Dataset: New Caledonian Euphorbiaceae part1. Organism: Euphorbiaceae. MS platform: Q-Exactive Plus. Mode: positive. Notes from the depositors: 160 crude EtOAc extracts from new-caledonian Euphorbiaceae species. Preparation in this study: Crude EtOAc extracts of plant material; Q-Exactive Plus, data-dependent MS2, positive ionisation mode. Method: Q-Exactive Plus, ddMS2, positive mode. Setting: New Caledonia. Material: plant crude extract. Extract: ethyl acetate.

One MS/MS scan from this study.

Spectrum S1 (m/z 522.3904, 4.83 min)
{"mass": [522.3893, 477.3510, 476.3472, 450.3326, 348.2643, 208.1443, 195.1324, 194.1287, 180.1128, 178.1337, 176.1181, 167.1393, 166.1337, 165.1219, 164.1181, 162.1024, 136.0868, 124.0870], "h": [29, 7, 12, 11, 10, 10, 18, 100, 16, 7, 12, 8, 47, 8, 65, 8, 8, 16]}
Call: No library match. No formula scored well. Low-mass fragments fit 166.1337 C9H16N3+, 164.1181 C9H14N3+, 162.1024 C9H12N3+, 136.0868 C7H10N3+, 124.0870 C6H10N3+.
